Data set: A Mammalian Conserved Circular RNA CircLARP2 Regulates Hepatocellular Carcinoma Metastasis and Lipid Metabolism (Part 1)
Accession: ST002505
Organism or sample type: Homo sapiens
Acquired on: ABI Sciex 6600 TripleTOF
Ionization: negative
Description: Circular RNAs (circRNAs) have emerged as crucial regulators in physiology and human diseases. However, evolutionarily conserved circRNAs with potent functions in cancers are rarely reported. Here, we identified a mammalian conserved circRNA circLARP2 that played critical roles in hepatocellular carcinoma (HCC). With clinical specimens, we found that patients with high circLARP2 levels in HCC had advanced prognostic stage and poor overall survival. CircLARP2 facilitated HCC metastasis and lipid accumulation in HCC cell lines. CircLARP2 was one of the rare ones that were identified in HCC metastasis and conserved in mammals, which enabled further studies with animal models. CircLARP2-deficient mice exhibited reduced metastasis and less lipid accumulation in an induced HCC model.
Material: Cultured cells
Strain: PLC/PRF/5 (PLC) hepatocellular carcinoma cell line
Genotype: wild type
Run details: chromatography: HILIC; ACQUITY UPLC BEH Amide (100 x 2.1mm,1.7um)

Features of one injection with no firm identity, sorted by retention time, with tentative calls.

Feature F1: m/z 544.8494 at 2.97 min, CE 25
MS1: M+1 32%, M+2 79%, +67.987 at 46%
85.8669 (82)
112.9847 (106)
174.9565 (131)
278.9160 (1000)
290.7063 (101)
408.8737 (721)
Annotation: Reads as inorganic or metal-containing ion.

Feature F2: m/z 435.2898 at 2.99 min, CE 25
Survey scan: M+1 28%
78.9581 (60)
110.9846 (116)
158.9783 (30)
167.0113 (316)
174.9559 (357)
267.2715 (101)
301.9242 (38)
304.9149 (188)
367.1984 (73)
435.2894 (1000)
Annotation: Ion C22H44O6P-, likely [M-H]- of C22H45O6P; structure open.

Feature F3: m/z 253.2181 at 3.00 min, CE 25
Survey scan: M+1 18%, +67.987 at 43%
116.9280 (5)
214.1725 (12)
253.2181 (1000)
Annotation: Best ion formula, uncertain: C16H29O2-. This scan alone may not settle the call.

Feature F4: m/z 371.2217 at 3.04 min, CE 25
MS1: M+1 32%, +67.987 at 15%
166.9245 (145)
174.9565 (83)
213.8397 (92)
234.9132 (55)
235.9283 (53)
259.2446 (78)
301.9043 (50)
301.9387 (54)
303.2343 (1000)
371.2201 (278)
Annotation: Probably FA 20:4, C20H32O2, as [M-H+HCOONa]-. Another ion of the same compound would help confirm this.

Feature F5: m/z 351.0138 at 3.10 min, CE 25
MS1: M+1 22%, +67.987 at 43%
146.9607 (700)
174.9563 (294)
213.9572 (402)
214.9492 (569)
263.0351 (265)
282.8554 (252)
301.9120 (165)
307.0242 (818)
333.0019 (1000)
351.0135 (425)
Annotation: Mass differences fit H2O to 333.0019, CO2 to 307.0242. The ion is C16H8NaO8-. Another ion of the same compound would help confirm this. Much of the strong signal is not assigned to this ion.

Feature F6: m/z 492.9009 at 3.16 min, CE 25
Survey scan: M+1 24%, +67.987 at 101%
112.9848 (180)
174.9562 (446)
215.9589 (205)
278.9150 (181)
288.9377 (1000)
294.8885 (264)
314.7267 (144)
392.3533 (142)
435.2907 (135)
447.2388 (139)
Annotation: Reads as inorganic or metal-containing ion. This scan alone may not settle the call.

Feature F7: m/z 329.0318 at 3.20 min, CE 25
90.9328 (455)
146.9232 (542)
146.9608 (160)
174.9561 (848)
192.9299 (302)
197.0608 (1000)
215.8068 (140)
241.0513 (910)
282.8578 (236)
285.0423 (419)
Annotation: Mass differences fit CO2 to 285.0423. Main product ions: 241.0513 C14H9O4-, 197.0608 C13H9O2-. Ion C16H9O8-, likely [M-H]- of C16H10O8; structure open. The spectrum may be mixed.

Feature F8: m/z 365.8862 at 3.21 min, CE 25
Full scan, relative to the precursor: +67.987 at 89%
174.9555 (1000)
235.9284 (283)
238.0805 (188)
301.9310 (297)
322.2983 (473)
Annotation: Reads as inorganic or metal-containing ion.

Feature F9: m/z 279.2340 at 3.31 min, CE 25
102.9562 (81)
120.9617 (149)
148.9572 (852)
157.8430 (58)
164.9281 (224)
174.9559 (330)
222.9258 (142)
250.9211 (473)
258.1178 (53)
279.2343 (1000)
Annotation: The ion is C18H31O2-. Much of the strong signal is not assigned to this ion. The spectrum may be mixed.

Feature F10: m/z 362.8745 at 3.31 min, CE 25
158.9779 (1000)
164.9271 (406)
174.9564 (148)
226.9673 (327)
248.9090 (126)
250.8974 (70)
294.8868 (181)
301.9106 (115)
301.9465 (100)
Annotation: Reads as inorganic or metal-containing ion. The spectrum may be mixed.

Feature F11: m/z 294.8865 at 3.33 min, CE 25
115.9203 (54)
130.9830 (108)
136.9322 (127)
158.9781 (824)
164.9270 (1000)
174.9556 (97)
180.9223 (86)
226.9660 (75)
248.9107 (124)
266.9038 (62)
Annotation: Reads as inorganic or metal-containing ion. The spectrum may be mixed.

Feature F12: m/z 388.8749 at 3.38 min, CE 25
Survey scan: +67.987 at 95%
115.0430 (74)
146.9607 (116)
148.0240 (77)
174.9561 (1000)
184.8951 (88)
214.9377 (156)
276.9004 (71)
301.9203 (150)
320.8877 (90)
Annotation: Reads as inorganic or metal-containing ion.

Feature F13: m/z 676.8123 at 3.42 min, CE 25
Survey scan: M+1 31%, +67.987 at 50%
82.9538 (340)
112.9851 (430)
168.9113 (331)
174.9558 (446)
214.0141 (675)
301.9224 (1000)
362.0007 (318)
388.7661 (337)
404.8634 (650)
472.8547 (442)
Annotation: Reads as inorganic or metal-containing ion.

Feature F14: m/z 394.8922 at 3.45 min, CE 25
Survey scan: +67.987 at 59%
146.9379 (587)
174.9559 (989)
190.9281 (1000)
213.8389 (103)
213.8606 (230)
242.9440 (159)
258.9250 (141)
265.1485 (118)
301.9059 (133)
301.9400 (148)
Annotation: Reads as inorganic or metal-containing ion.

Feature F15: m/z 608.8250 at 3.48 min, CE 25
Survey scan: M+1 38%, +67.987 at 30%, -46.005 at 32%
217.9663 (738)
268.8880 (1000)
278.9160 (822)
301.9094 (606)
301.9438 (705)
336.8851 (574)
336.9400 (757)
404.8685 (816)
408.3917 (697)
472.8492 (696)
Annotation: Reads as inorganic or metal-containing ion.

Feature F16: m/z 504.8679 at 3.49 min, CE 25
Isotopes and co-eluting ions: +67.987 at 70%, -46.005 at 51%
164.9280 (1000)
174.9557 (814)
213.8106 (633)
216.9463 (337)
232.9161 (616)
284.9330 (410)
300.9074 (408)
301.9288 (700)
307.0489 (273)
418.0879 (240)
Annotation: Reads as inorganic or metal-containing ion.

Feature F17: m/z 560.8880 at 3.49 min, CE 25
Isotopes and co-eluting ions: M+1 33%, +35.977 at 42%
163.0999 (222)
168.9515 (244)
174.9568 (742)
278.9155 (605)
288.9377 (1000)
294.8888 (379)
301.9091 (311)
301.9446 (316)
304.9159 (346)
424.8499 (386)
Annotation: Reads as inorganic or metal-containing ion.

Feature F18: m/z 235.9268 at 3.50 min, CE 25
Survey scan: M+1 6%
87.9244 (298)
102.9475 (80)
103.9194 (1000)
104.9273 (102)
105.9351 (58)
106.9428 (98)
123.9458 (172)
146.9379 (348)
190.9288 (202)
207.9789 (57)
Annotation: Reads as inorganic or metal-containing ion.

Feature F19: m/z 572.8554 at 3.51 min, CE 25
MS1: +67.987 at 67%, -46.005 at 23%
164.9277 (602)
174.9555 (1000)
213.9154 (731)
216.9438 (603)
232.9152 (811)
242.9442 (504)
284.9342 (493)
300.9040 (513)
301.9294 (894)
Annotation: Reads as inorganic or metal-containing ion. This scan alone may not settle the call.

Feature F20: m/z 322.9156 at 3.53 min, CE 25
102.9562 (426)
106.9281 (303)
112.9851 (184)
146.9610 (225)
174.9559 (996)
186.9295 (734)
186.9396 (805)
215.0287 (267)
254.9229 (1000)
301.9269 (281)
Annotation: Reads as inorganic or metal-containing ion. The spectrum may be mixed.

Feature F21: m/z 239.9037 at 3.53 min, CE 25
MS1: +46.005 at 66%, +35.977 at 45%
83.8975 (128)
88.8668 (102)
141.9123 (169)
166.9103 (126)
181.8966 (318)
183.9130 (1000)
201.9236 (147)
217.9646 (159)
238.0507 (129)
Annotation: Reads as inorganic or metal-containing ion.

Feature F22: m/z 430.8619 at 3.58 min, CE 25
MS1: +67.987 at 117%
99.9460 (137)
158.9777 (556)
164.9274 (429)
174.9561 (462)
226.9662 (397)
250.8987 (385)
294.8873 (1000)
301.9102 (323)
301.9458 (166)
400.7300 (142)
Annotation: Reads as inorganic or metal-containing ion.

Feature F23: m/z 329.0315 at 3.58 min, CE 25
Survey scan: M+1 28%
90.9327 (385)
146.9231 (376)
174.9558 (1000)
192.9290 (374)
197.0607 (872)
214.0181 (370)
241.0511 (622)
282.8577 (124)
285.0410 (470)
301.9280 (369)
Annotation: Mass differences fit CO2 to 285.0410. Ion C16H9O8-, likely [M-H]- of C16H10O8; structure open. Much of the strong signal is not assigned to this ion.

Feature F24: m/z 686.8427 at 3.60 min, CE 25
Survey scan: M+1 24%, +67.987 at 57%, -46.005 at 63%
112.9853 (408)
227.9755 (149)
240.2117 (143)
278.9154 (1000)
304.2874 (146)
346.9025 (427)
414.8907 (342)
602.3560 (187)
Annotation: Reads as inorganic or metal-containing ion.

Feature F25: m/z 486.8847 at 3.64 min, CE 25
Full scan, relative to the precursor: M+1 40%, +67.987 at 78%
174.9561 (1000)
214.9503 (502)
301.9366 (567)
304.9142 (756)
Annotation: Reads as inorganic or metal-containing ion.

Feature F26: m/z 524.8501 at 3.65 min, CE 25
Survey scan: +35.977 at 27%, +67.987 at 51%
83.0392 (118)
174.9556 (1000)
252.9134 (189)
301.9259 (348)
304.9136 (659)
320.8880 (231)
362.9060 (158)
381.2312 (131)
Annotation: Reads as inorganic or metal-containing ion. This scan alone may not settle the call.

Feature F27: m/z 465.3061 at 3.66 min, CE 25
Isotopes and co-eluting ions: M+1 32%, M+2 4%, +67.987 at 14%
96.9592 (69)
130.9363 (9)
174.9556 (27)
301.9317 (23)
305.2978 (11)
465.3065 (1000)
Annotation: The ion is C27H45O4S-.

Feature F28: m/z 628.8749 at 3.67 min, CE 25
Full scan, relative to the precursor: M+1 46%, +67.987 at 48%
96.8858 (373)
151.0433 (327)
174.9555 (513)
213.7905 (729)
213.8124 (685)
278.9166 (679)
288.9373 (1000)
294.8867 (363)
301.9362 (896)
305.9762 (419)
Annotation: Reads as inorganic or metal-containing ion.

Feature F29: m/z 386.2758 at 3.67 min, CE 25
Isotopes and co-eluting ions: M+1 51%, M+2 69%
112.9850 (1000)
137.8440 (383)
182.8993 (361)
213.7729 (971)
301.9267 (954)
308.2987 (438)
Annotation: Best ion formula, uncertain: C21H40NO3S-. This scan alone may not settle the call. Much of the strong signal is not assigned to this ion.

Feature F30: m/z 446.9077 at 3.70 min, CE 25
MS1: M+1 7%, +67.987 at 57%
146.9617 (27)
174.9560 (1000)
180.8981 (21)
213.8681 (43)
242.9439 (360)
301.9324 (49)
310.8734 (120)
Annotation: Reads as inorganic or metal-containing ion.
